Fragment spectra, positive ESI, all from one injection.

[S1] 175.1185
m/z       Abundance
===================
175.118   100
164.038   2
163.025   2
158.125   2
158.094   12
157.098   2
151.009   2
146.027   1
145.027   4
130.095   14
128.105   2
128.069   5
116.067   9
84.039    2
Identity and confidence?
Ion formula C6H15N4O2+; adduct and structure open. Observed at 0.3 min.

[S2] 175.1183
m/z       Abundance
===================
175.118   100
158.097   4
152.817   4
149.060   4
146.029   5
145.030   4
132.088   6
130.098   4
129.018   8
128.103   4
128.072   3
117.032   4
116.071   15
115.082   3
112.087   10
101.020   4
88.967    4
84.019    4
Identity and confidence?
[M+H]+ of C6H14N4O2; a weak lead is Arginine, NC(N)=NCCCC(N)C(=O)O or something close to it. Observed at 0.3 min.

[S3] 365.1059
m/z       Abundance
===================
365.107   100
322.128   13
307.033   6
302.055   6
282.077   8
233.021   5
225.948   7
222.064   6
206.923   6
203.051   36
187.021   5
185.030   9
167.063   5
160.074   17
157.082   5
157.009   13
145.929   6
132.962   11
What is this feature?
Tentative composition C12H22NaO11+. This scan alone may not settle the call. Observed at 0.4 min.

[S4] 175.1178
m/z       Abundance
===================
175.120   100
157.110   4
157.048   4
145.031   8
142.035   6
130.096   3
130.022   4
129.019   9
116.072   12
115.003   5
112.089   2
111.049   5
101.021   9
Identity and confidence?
[M+H]+ of C6H14N4O2; a weak lead is Arginine, NC(N)=NCCCC(N)C(=O)O or something close to it. Observed at 0.4 min.

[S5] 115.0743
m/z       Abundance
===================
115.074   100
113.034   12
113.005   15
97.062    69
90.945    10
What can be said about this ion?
Ion formula C6H11O2+; adduct and structure open. This scan alone may not settle the call. Observed at 0.7 min.

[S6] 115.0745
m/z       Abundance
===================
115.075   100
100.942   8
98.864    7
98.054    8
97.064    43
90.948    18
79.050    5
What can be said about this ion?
Ion C6H11O2+, likely [M+H]+ of C6H10O2; structure open. Observed at 0.7 min.

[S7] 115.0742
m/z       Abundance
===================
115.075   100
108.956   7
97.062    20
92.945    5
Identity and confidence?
Tentative composition C6H11O2+. This scan alone may not settle the call. Observed at 0.7 min.

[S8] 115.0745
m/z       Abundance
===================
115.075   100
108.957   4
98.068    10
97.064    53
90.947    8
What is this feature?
Tentative composition C6H11O2+. Estimated probability 0.81. Observed at 1.0 min.
Annotated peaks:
115.075 C6H11O2+ (precursor)
97.064 C6H9O+ loss of H2O

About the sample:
Source: Citrus sinensis
Mass spectrometer: maXis 4G
Strain: Valencia orange
Material: leaf
Extract: ethanol
Data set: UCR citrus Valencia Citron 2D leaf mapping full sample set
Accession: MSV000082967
